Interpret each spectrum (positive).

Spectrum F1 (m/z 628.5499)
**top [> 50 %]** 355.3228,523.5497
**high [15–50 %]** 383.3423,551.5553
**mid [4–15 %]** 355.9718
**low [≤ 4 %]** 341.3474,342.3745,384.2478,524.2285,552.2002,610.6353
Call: The ion is C37H74NO6+. This scan alone may not settle the call. It comes off at 3712 s.

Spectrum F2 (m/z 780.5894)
**top [> 50 %]** 392.2780 [C23H38NO4+]
**high [15–50 %]** 389.3281 [C25H43NO2+•]
**mid [4–15 %]** 393.0264,420.3314,639.6053 [C44H79O2+],762.6211
**low [≤ 4 %]** 294.3345,361.2822,364.2413,390.2849,417.3486,721.6537
Call: Tentative composition C45H83NO7P+. It comes off at 3608 s.

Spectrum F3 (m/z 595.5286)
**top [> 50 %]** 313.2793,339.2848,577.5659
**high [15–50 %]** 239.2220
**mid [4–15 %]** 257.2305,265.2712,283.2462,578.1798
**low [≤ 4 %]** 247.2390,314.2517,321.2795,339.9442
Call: Tentative composition C37H71O5+. Much of the strong signal is not assigned to this ion. It comes off at 3610 s.

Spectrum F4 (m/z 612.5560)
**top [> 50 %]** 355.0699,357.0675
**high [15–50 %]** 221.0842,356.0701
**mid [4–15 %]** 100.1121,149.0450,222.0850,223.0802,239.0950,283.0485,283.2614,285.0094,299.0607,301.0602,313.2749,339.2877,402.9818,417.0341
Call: The ion is C37H74NO5+. Much of the strong signal is not assigned to this ion. It comes off at 3592 s.

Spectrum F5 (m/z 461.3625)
**top [> 50 %]** 149.0232 [C8H5O3+]
**mid [4–15 %]** 100.1125,255.1190,341.3044 [C21H41O3+],387.1719,461.3557
**low [≤ 4 %]** 226.9901,231.2776,237.2266,320.9437,330.0229,396.8054
Call: C29H49O4+; most likely C29H48O4 as [M+H]+. No structure assigned. Class: Benzene and substituted derivatives. It comes off at 3675 s.
Candidates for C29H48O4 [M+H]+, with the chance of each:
1-O-decyl 2-O-undecyl benzene-1,2-dicarboxylate, CCCCCCCCCCCOC(=O)c1ccccc1C(=O)OCCCCCCCCCC (16%)
2-henicosoxycarbonylbenzoic acid, CCCCCCCCCCCCCCCCCCCCCOC(=O)c1ccccc1C(=O)O (10%)
2-O-heptan-2-yl 1-O-tetradecyl benzene-1,2-dicarboxylate, CCCCCCCCCCCCCCOC(=O)c1ccccc1C(=O)OC(C)CCCCC (3%)
other (71%)

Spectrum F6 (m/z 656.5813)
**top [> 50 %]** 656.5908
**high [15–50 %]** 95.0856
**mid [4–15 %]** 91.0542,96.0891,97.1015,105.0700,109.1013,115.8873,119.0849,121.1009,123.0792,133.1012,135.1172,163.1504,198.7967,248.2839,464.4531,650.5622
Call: By mass alone: 135.1172 C10H15+, 133.1012 C10H13+, 121.1009 C9H13+, 119.0849 C9H11+, 109.1013 C8H13+, 105.0700 C8H9+, 97.1015 C7H13+, 95.0856 C7H11+, 91.0542 C7H7+. Possible markers: 91.0542 (benzyl or tropylium). It comes off at 3715 s.

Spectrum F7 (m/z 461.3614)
**top [> 50 %]** 149.0231 [C8H5O3+]
**mid [4–15 %]** 100.1120,389.2508
**low [≤ 4 %]** 95.0851,105.9084,109.1020,123.0791,158.0271,182.8531,230.2706,255.1198,288.3480,331.1106,332.9726,387.1694
Call: C29H49O4+; most likely C29H48O4 as [M+H]+. No structure assigned. Class: Benzene and substituted derivatives. It comes off at 3755 s.
Candidates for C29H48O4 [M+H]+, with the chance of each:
1-O-decyl 2-O-undecyl benzene-1,2-dicarboxylate, CCCCCCCCCCCOC(=O)c1ccccc1C(=O)OCCCCCCCCCC (16%)
2-henicosoxycarbonylbenzoic acid, CCCCCCCCCCCCCCCCCCCCCOC(=O)c1ccccc1C(=O)O (10%)
2-O-heptan-2-yl 1-O-tetradecyl benzene-1,2-dicarboxylate, CCCCCCCCCCCCCCOC(=O)c1ccccc1C(=O)OC(C)CCCCC (3%)
other (71%)

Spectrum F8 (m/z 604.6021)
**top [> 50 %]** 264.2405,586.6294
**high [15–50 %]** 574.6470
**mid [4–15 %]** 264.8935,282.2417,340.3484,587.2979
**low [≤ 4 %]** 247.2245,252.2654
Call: The ion is C40H78NO2+. This scan alone may not settle the call. Much of the strong signal is not assigned to this ion. It comes off at 3779 s.

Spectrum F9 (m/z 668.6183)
**top [> 50 %]** 283.2629 [C18H35O2+],311.2940 [C20H39O2+]
**high [15–50 %]** 100.1121,650.6467
**mid [4–15 %]** 284.2944 [C18H38NO+],312.2980,424.4023,632.6290
**low [≤ 4 %]** 106.9353,560.2969,627.5875,646.0795
Call: Tentative composition C41H82NO5+. It comes off at 3756 s.

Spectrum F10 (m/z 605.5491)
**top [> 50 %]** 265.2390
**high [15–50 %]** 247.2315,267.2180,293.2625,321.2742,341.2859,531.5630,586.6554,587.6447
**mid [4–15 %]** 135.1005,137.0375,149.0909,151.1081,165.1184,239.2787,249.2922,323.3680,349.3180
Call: The ion is C39H73O4+. This scan alone may not settle the call. It comes off at 3754 s.

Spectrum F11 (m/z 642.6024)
**top [> 50 %]** 262.2526 [C18H32N+]
**high [15–50 %]** 280.2617
**mid [4–15 %]** 95.0851 [C7H11+],118.8975,244.7392,250.2510,264.2684 [C18H34N+],270.7890,276.2673,313.3082,330.2312,360.2612,380.0771,396.0992,427.4493 [C28H59O2+],568.9719,627.9139,632.7404
Call: Tentative composition C39H80NO5+. This scan alone may not settle the call. It comes off at 3750 s.

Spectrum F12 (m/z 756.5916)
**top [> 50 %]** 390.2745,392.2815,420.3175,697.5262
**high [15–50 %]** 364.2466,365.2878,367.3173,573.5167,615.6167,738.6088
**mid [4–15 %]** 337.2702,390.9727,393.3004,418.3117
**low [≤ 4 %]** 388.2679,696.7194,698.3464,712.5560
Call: Tentative composition C43H83NO7P+. This scan alone may not settle the call. It comes off at 3667 s.

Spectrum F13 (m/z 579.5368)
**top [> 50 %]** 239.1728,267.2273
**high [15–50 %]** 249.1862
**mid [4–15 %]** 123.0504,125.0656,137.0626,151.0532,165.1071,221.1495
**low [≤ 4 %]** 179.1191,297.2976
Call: The ion is C37H71O4+. This scan alone may not settle the call. It comes off at 3744 s.

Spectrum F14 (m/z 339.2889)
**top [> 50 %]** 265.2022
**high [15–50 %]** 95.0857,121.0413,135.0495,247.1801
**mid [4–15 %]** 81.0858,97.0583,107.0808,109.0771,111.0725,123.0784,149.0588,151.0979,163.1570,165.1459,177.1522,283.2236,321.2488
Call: The ion is C21H39O3+. This scan alone may not settle the call. Much of the strong signal is not assigned to this ion. It comes off at 3603 s.

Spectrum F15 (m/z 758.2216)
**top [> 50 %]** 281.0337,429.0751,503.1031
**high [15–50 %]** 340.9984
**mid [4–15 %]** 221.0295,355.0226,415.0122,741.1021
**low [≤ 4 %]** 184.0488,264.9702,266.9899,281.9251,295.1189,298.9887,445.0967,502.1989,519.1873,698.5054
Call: Reads as siloxane background ion. This scan alone may not settle the call. It comes off at 3749 s.

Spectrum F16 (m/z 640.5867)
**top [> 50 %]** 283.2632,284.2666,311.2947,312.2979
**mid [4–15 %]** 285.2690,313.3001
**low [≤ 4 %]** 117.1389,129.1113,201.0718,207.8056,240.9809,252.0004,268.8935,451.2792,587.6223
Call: Tentative composition C39H78NO5+. It comes off at 3601 s.

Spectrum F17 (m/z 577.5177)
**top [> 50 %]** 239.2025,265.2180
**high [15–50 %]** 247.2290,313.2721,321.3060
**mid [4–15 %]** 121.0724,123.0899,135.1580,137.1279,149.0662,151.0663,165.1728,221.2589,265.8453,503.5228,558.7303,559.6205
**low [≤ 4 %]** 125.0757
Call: Tentative composition C37H69O4+. It comes off at 3597 s.

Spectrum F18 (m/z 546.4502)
**top [> 50 %]** 100.1122 [C6H14N+]
**high [15–50 %]** 252.2685 [C17H34N+]
**low [≤ 4 %]** 95.0856,109.1018,123.0811,133.0861,156.0709,184.0717,185.7814,279.2518,370.2588,383.9213,451.2510,470.3831,490.9269
Call: Tentative composition C34H60NO4+. It comes off at 3720 s.

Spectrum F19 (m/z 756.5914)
**top [> 50 %]** 390.3014 [C24H40NO3+]
**high [15–50 %]** 367.3763,615.6295,697.5492,738.6279
**mid [4–15 %]** 390.9796,418.3493,573.5601 [C39H73O2+]
**low [≤ 4 %]** 339.3297,364.3199,365.3766,392.2974,393.3324,696.7413
Call: The ion is C43H83NO7P+. Class: Glycerophospholipids. This scan alone may not settle the call. It comes off at 3606 s.

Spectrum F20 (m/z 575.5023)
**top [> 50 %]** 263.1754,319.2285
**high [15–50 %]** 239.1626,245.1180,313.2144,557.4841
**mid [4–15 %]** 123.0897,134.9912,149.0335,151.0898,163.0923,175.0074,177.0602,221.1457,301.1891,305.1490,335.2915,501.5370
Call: Tentative composition C37H67O4+. It comes off at 3761 s.

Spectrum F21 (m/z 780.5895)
**top [> 50 %]** 392.3275 [C21H47NO3P+],420.3383
**high [15–50 %]** 361.3164,389.3346,762.6467
**mid [4–15 %]** 639.6394,721.5577
**low [≤ 4 %]** 294.3521,364.2711,390.2722,391.4546,393.2911,417.3771,421.1566,512.3503,736.6261,737.5941
Call: Tentative composition C45H83NO7P+. This scan alone may not settle the call. It comes off at 3669 s.

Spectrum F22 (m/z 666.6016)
**top [> 50 %]** 311.2940 [C20H39O2+]
**high [15–50 %]** 648.6302
**mid [4–15 %]** 100.1122,184.0731 [C9H12O4+•],280.2616,283.2643 [C18H35O2+],339.2857,367.3203 [C23H43O3+],497.2766,498.2796,542.4935,543.9412,553.3353,554.3334,610.3996,621.3057,631.5774,649.5552
Call: C41H80NO5+; most likely C41H76O5 as [M+NH4]+. No structure assigned. Class: Glycerolipids. This scan alone may not settle the call. It comes off at 3768 s.

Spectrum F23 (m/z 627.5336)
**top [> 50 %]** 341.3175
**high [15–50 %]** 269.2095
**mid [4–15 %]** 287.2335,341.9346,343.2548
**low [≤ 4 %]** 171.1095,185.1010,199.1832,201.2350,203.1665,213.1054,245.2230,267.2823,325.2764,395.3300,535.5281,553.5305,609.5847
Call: Tentative composition C41H71O4+. This scan alone may not settle the call. It comes off at 3631 s.

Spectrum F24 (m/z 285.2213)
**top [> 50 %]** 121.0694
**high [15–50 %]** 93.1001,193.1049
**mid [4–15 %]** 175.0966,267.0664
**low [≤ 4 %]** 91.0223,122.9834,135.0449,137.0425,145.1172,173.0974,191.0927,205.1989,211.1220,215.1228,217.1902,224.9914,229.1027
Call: The ion is C20H29O+. This scan alone may not settle the call. Much of the strong signal is not assigned to this ion. It comes off at 3611 s.

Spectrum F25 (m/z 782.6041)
**top [> 50 %]** 184.0732 [C5H15NO4P+]
**high [15–50 %]** 362.2772,390.3087,641.5865 [C43H77O3+]
**mid [4–15 %]** 146.9818,361.2738 [C23H37O3+],363.2802,389.3052 [C25H41O3+],391.3119,393.3347 [C25H45O3+],421.3270,577.5183 [C37H69O4+],599.4986,723.4755
**low [≤ 4 %]** 358.3106,420.3241,422.3294,723.5799
Call: Tentative composition C45H85NO7P+. Class: Glycerophospholipids. It comes off at 3635 s.

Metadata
Species: Mus musculus
Acquired on: LTQ Orbitrap Velos Pro
Run details: material: lung; treatment: mock inoculation (PBS); time: 1 days; method: lipidomics LC-MS/MS positive mode, LTQ Orbitrap Velos Pro
Dataset: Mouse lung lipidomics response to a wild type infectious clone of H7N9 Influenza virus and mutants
